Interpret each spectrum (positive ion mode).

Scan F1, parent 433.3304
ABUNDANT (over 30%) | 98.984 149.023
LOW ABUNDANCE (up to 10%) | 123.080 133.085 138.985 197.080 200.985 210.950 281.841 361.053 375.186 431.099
Ion formula probably C27H45O4+. Confidence 0.58. Elutes at 15.9 min.
Possible structures for C27H44O4 [M+H]+ (probability): 16% 2-O-decyl 1-O-nonyl benzene-1,2-dicarboxylate, CCCCCCCCCCOC(=O)c1ccccc1C(=O)OCCCCCCCCC; 84% something else
Annotated peaks: 149.023 C8H5O3+

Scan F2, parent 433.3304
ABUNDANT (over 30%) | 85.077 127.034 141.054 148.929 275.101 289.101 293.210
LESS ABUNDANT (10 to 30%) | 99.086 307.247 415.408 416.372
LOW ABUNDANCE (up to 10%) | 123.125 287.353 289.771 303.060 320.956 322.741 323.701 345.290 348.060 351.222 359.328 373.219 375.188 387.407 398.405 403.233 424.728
Ion formula probably C27H45O4+. This scan alone may not settle the call. Some main peaks are unassigned, so the spectrum may be mixed. Elutes at 15.9 min.

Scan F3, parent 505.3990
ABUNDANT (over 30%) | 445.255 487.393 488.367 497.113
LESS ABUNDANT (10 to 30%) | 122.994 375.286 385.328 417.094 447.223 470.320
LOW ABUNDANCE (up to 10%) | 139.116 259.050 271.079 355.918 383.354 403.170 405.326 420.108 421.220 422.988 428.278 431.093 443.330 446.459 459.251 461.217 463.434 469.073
Ion formula probably C30H53N2O4+. Elutes at 15.9 min.

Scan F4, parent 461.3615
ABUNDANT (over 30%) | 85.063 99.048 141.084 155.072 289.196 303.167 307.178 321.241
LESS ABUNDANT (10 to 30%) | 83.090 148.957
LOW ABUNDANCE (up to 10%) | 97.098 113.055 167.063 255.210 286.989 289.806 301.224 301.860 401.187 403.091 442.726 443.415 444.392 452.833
Ion formula probably C29H49O4+. This scan alone may not settle the call. Some main peaks are unassigned, so the spectrum may be mixed. Elutes at 16.0 min.

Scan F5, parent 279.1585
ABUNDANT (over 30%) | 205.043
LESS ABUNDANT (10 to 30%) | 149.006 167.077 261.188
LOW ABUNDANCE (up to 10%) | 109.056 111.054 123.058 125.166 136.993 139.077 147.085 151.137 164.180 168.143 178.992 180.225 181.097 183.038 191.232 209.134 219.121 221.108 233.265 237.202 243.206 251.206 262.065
Ion formula probably C16H23O4+. This scan alone may not settle the call. Some main peaks are unassigned, so the spectrum may be mixed. Elutes at 16.0 min.

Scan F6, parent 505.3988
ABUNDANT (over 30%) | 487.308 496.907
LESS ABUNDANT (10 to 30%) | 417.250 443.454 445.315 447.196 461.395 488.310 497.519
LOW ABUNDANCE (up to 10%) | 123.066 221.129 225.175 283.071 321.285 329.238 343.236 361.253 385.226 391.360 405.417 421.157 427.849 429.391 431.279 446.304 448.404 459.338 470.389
Ion formula probably C30H53N2O4+. This scan alone may not settle the call. Some main peaks are unassigned, so the spectrum may be mixed. Elutes at 16.1 min.

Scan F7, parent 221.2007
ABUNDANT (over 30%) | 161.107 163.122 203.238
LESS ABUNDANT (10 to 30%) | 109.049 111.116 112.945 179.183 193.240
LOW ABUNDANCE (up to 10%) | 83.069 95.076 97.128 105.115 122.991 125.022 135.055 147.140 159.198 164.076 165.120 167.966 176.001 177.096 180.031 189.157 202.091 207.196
Fragments with one fitting formula: 163.122 C10H15N2+, 111.116 C8H15+. Elutes at 16.2 min.

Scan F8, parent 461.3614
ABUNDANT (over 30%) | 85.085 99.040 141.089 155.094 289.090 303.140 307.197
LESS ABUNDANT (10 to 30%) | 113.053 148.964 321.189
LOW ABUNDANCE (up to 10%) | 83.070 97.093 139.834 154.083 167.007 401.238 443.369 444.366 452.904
Ion formula probably C29H49O4+. This scan alone may not settle the call. Some main peaks are unassigned, so the spectrum may be mixed. Elutes at 16.3 min.

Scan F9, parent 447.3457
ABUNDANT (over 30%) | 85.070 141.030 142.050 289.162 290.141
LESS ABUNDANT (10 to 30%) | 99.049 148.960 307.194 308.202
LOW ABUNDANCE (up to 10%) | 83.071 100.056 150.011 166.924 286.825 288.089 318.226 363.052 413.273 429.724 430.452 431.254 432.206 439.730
Ion formula probably C28H47O4+. This scan alone may not settle the call. Some main peaks are unassigned, so the spectrum may be mixed. Elutes at 16.4 min.

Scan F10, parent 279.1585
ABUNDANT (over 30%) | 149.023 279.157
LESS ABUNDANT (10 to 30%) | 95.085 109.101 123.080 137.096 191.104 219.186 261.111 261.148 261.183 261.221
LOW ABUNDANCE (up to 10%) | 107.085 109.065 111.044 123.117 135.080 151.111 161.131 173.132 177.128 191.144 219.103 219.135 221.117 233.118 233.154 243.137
Likely formula C16H22O4 ([M+H]+, ion C16H23O4+). Class: Benzene and substituted derivatives. Confidence 1.00. Elutes at 16.4 min.
Possible structures for C16H22O4 [M+H]+ (probability): 16% Dibutyl phthalate, CCCCOC(=O)c1ccccc1C(=O)OCCCC; 6% Octyl hydrogen phthalate, CCCCCCCCOC(=O)c1ccccc1C(=O)O; 5% MEHP, CCCCC(CC)COC(=O)c1ccccc1C(=O)O; 73% something else
Annotated peaks: 279.157 precursor; 261.148 C16H21O3+ (loss of H2O); 243.137 C16H19O2+ (loss of 2 H2O); 233.154 C15H21O2+ (loss of CH2O2); 233.118 C14H17O3+ (loss of C2H6O); 221.117 C13H17O3+ (loss of C3H6O); 219.103 C13H15O3+ (loss of C3H8O); 191.144 C13H19O+ (loss of C3H4O3); 177.128 C12H17O+ (loss of C4H6O3); 173.132 C13H17+ (loss of C3H6O4); 161.131 C12H17+ (loss of C4H6O4); 151.111 C10H15O+ (loss of C6H8O3); 149.023 C8H5O3+ (loss of C8H18O); 137.096 C9H13O+ (loss of C7H10O3); 135.080 C9H11O+ (loss of C7H12O3); 123.117 C9H15+ (loss of C7H8O4); 123.080 C8H11O+ (loss of C8H12O3); 111.044 C6H7O2+ (loss of C10H16O2); 109.101 C8H13+ (loss of C8H10O4); 109.065 C7H9O+ (loss of C9H14O3); 107.085 C8H11+ (loss of C8H12O4); 95.085 C7H11+ (loss of C9H12O4)

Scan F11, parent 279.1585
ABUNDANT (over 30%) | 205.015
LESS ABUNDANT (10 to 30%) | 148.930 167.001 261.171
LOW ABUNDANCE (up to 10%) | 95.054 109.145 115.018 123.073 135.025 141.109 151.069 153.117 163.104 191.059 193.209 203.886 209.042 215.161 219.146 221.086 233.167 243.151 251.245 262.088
Composition C16H23O4+; not identified further. This scan alone may not settle the call. Some main peaks are unassigned, so the spectrum may be mixed. Elutes at 16.4 min.

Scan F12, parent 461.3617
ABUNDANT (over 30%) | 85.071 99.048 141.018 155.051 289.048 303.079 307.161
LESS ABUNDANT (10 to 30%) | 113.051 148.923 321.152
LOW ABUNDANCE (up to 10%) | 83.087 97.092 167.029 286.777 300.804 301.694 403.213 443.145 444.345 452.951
Ion formula probably C29H49O4+. This scan alone may not settle the call. Some main peaks are unassigned, so the spectrum may be mixed. Elutes at 16.5 min.

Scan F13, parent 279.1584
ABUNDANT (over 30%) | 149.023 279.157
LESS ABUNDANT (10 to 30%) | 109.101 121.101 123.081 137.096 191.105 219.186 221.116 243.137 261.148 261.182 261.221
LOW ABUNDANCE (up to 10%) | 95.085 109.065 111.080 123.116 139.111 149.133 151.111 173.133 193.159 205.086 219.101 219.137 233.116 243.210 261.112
Likely formula C16H22O4 ([M+H]+, ion C16H23O4+). Confidence 1.00. Elutes at 16.6 min.
Possible structures for C16H22O4 [M+H]+ (probability): 30% Dibutyl phthalate, CCCCOC(=O)c1ccccc1C(=O)OCCCC; 6% MEHP, CCCCC(CC)COC(=O)c1ccccc1C(=O)O; 5% Octyl hydrogen phthalate, CCCCCCCCOC(=O)c1ccccc1C(=O)O; 59% something else
Annotated peaks: 279.157 precursor; 261.148 C16H21O3+ (loss of H2O); 243.137 C16H19O2+ (loss of 2 H2O); 233.116 C14H17O3+ (loss of C2H6O); 221.116 C13H17O3+ (loss of C3H6O); 219.137 C14H19O2+ (loss of C2H4O2); 219.101 C13H15O3+ (loss of C3H8O); 205.086 C12H13O3+ (loss of C4H10O); 193.159 C13H21O+ (loss of C3H2O3); 191.105 C12H15O2+ (loss of C4H8O2); 173.133 C13H17+ (loss of C3H6O4); 151.111 C10H15O+ (loss of C6H8O3); 149.133 C11H17+ (loss of C5H6O4); 149.023 C8H5O3+ (loss of C8H18O); 139.111 C9H15O+ (loss of C7H8O3); 137.096 C9H13O+ (loss of C7H10O3); 123.116 C9H15+ (loss of C7H8O4); 123.081 C8H11O+ (loss of C8H12O3); 121.101 C9H13+ (loss of C7H10O4); 111.080 C7H11O+ (loss of C9H12O3); 109.101 C8H13+ (loss of C8H10O4); 109.065 C7H9O+ (loss of C9H14O3); 95.085 C7H11+ (loss of C9H12O4)

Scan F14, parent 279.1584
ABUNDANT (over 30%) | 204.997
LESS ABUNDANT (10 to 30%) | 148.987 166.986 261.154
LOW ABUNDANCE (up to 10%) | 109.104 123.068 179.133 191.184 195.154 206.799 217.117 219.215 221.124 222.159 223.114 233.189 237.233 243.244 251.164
Composition C16H23O4+; not identified further. This scan alone may not settle the call. Some main peaks are unassigned, so the spectrum may be mixed. Elutes at 16.6 min.

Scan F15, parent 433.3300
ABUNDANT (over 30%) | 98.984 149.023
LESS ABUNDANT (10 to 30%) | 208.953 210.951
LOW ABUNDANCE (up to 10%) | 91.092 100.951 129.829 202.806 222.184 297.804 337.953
Ion formula probably C27H45O4+. Confidence 0.58. Elutes at 16.7 min.
Possible structures for C27H44O4 [M+H]+ (probability): 16% 2-O-decyl 1-O-nonyl benzene-1,2-dicarboxylate, CCCCCCCCCCOC(=O)c1ccccc1C(=O)OCCCCCCCCC; 84% something else
Annotated peaks: 149.023 C8H5O3+

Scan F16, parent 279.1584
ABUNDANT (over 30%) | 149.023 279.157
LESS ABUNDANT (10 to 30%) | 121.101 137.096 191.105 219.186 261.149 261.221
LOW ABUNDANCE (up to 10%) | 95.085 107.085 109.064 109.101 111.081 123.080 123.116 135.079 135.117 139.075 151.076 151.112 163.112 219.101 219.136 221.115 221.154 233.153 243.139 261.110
Likely formula C16H22O4 ([M+H]+, ion C16H23O4+). Confidence 1.00. Elutes at 16.8 min.
Possible structures for C16H22O4 [M+H]+ (probability): 16% Dibutyl phthalate, CCCCOC(=O)c1ccccc1C(=O)OCCCC; 5% Octyl hydrogen phthalate, CCCCCCCCOC(=O)c1ccccc1C(=O)O; 3% bis(prop-1-ynyl) decanedioate, CC#COC(=O)CCCCCCCCC(=O)OC#CC; 76% something else
Annotated peaks: 279.157 precursor; 261.149 C16H21O3+ (loss of H2O); 243.139 C16H19O2+ (loss of 2 H2O); 233.153 C15H21O2+ (loss of CH2O2); 221.154 C14H21O2+ (loss of C2H2O2); 219.101 C13H15O3+ (loss of C3H8O); 191.105 C12H15O2+ (loss of C4H8O2); 163.112 C11H15O+ (loss of C5H8O3); 151.112 C10H15O+ (loss of C6H8O3); 151.076 C9H11O2+ (loss of C7H12O2); 149.023 C8H5O3+ (loss of C8H18O); 139.075 C8H11O2+ (loss of C8H12O2); 137.096 C9H13O+ (loss of C7H10O3); 135.117 C10H15+ (loss of C6H8O4); 135.079 C9H11O+ (loss of C7H12O3); 123.116 C9H15+ (loss of C7H8O4); 123.080 C8H11O+ (loss of C8H12O3); 121.101 C9H13+ (loss of C7H10O4); 111.081 C7H11O+ (loss of C9H12O3); 109.101 C8H13+ (loss of C8H10O4); 109.064 C7H9O+ (loss of C9H14O3); 107.085 C8H11+ (loss of C8H12O4); 95.085 C7H11+ (loss of C9H12O4)

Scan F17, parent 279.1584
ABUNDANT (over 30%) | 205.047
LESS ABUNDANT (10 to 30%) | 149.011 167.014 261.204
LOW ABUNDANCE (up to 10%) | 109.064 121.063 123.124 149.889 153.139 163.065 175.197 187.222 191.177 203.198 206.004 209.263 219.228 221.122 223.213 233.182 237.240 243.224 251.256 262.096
Composition C16H23O4+; not identified further. This scan alone may not settle the call. Some main peaks are unassigned, so the spectrum may be mixed. Elutes at 16.8 min.

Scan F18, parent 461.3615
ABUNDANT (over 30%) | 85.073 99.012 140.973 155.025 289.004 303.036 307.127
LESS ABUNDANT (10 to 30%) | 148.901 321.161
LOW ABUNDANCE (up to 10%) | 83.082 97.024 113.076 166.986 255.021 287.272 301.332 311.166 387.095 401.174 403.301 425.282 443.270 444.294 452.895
Composition C29H49O4+; not identified further. This scan alone may not settle the call. Some main peaks are unassigned, so the spectrum may be mixed. Elutes at 16.8 min.

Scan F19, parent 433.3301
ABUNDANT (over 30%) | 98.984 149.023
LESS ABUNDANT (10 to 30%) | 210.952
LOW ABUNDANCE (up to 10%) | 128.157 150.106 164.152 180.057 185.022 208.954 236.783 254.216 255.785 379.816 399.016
Ion formula probably C27H45O4+. Confidence 0.58. Elutes at 16.9 min.
Possible structures for C27H44O4 [M+H]+ (probability): 16% 2-O-decyl 1-O-nonyl benzene-1,2-dicarboxylate, CCCCCCCCCCOC(=O)c1ccccc1C(=O)OCCCCCCCCC; 84% something else
Annotated peaks: 149.023 C8H5O3+

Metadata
Mass spectrometer: LTQ Velos ETD
This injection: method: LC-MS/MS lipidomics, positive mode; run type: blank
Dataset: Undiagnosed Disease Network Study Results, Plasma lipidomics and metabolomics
